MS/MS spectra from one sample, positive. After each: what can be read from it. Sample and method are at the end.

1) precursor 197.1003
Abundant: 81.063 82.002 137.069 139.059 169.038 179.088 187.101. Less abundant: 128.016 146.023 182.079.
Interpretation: Composition C6H14N4NaO2+; not identified further. Another ion of the same compound would help confirm this. RT 0.3 min.

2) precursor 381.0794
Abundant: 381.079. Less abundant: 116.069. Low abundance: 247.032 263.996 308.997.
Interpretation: Composition C12H22KO11+; not identified further. Another ion of the same compound would help confirm this. RT 0.3 min.

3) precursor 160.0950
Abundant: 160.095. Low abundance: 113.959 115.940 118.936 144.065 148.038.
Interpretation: Ion formula probably C7H14NO3+. A better scan would help confirm this. RT 0.3 min.

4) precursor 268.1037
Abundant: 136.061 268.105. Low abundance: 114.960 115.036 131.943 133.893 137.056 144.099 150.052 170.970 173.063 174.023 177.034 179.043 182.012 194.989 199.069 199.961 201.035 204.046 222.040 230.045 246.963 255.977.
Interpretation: C10H14N5O4+; most likely C10H13N5O4 as [M+H]+. No structure assigned. A better scan would help confirm this. RT 0.4 min.
Candidates for C10H13N5O4 [M+H]+, with the chance of each: Adenosine, Nc1ncnc2c1ncn2C1OC(CO)C(O)C1O 0.19; something else 0.81
Assigned peaks: 268.105: precursor; 150.052: C3H8N3O4+; 137.056: C3H9N2O4+

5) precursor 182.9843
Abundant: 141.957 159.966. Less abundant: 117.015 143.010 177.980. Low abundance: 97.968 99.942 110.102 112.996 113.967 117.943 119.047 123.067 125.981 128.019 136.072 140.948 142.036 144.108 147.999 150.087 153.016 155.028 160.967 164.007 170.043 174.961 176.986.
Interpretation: Reads as inorganic or metal-containing ion. A better scan would help confirm this. RT 0.4 min.

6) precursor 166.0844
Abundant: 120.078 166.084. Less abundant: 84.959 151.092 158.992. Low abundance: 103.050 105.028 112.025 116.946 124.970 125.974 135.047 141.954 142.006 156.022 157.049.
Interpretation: Ion formula probably C9H12NO2+. A better scan would help confirm this. RT 0.8 min.

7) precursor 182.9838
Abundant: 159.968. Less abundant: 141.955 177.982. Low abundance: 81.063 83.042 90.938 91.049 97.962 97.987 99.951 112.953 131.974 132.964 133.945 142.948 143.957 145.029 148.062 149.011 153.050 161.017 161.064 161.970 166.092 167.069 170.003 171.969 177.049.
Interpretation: Reads as inorganic or metal-containing ion. A better scan would help confirm this. RT 0.9 min.

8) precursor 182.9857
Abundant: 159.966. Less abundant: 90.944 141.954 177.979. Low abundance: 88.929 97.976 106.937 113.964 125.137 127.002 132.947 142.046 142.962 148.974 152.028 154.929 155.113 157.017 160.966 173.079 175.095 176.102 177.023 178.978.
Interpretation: Reads as inorganic or metal-containing ion. A better scan would help confirm this. RT 0.9 min.

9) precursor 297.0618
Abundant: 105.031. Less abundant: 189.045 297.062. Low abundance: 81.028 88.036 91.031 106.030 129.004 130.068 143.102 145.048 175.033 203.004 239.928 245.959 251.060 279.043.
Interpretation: Ion formula probably C13H13O8+. A better scan would help confirm this. Some main peaks are unassigned, so the spectrum may be mixed. RT 1.2 min.

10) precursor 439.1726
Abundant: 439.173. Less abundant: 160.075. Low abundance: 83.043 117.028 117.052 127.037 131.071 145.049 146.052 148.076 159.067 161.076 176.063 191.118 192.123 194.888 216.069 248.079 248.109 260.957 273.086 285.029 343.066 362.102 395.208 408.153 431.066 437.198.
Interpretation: C20H27N2O9+; most likely C20H26N2O9 as [M+H]+. No structure assigned. A better scan would help confirm this. RT 1.3 min.
Candidates for C20H26N2O9 [M+H]+, with the chance of each: CNCCc1c[nH]c2ccc(OC3OC(COC(=O)CC(=O)O)C(O)C(O)C3O)cc12 (in silico) 0.16; something else 0.84
Assigned peaks: 439.173: precursor; 273.086: C14H13N2O4+; 216.069: C5H14NO8+; 191.118: C11H15N2O+; 160.075: C10H10NO+; 148.076: C9H10NO+; 145.049: C6H9O4+; 131.071: C6H11O3+; 117.028: C3H5N2O3+

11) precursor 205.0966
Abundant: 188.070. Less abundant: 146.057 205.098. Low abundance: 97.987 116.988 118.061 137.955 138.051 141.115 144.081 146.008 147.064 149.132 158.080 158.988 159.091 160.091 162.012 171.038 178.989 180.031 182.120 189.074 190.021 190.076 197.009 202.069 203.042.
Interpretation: Likely Tryptophan, NC(Cc1c[nH]c2ccccc12)C(=O)O (C11H12N2O2, [M+H]+). Class: Indoles and derivatives. A better scan would help confirm this. RT 1.3 min.
Candidates for C11H12N2O2 [M+H]+, with the chance of each: Tryptophan, NC(Cc1c[nH]c2ccccc12)C(=O)O 0.72; something else 0.28
Assigned peaks: 205.098: precursor; 188.070: C11H10NO2+ (loss of NH3); 159.091: C10H11N2+ tryptophan immonium; 144.081: C10H10N+ (loss of CH3NO2)

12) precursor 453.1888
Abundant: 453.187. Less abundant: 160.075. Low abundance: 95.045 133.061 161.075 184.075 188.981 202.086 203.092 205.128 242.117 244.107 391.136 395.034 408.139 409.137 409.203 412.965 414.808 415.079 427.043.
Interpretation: C21H29N2O9+; most likely C21H28N2O9 as [M+H]+. No structure assigned. A better scan would help confirm this. RT 1.3 min.
Assigned peaks: 453.187: precursor; 391.136: C20H23O8+ (loss of CH6N2O); 242.117: C15H16NO2+; 203.092: C9H15O5+; 202.086: C12H12NO2+; 184.075: C12H10NO+; 160.075: C10H10NO+; 133.061: C4H9N2O3+

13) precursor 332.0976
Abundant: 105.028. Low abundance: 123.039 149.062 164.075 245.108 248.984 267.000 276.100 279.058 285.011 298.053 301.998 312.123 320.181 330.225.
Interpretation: Composition C13H18NO9+; not identified further. A better scan would help confirm this. Some main peaks are unassigned, so the spectrum may be mixed. RT 1.4 min.

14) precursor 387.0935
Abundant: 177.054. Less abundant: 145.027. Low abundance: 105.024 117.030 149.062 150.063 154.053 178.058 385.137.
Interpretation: C16H19O11+; most likely C16H18O11 as [M+H]+. No structure assigned. A better scan would help confirm this. RT 1.5 min.
Candidates for C16H18O11 [M+H]+, with the chance of each: O-Feruloylgalactaric acid, COc1cc(C=CC(=O)OC(C(=O)O)C(O)C(O)C(O)C(=O)O)ccc1O 0.26; something else 0.74
Assigned peaks: 177.054: C10H9O3+; 145.027: C9H5O2+

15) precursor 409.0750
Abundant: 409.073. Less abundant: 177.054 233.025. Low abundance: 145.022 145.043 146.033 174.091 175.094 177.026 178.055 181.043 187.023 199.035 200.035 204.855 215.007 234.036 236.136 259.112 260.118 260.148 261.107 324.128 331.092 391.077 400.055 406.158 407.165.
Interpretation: C16H18NaO11+; most likely C16H18O11 as [M+Na]+. No structure assigned. A better scan would help confirm this. RT 1.7 min.
Candidates for C16H18O11 [M+Na]+, with the chance of each: O-Feruloylgalactaric acid, COc1cc(C=CC(=O)OC(C(=O)O)C(O)C(O)C(O)C(=O)O)ccc1O 0.16; something else 0.84
Assigned peaks: 409.073: precursor; 233.025: C6H10NaO8+; 199.035: C10H8NaO3+; 187.023: C7H7O6+; 177.054: C10H9O3+

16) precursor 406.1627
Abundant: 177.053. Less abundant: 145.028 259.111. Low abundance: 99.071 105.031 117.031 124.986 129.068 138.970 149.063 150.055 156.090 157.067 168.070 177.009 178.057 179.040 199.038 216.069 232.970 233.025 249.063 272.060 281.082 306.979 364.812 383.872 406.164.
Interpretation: Ion formula probably C24H24NO5+. A better scan would help confirm this. RT 1.7 min.
Assigned peaks: 406.164: precursor; 259.111: C19H15O+; 199.038: C12H7O3+; 177.053: C10H9O3+; 145.028: C9H5O2+

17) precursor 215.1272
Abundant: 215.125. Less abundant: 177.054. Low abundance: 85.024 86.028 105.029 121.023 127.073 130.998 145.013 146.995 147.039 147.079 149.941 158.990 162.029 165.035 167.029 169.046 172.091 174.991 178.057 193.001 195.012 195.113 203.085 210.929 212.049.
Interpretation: Ion formula probably C9H20NaO4+. Another ion of the same compound would help confirm this. RT 1.7 min.

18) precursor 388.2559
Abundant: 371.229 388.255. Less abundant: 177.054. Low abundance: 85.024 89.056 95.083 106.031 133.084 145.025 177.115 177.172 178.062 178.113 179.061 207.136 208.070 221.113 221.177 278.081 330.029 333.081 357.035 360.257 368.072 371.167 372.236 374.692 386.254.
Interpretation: Likely Octaethylene glycol, OCCOCCOCCOCCOCCOCCOCCOCCO (C16H34O9, [M+NH4]+). Class: Organooxygen compounds. A better scan would help confirm this. RT 1.8 min.
Candidates for C16H34O9 [M+NH4]+, with the chance of each: Octaethylene glycol, OCCOCCOCCOCCOCCOCCOCCOCCO 0.85; something else 0.15
Assigned peaks: 388.255: precursor; 371.229: C16H35O9+ (loss of NH3); 177.054: C10H9O3+

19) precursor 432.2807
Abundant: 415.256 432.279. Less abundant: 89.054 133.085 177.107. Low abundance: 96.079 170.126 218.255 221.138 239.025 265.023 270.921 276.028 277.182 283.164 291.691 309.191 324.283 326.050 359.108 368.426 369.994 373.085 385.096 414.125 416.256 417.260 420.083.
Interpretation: Ion formula probably C18H42NO10+. Another ion of the same compound would help confirm this. RT 2.0 min.
Assigned peaks: 432.279: precursor; 415.256: C18H39O10+ (loss of NH3)

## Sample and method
Species: Citrus sinensis
Acquired on: maXis 4G
Extract: ethanol (100%)
Material: leaf
Study: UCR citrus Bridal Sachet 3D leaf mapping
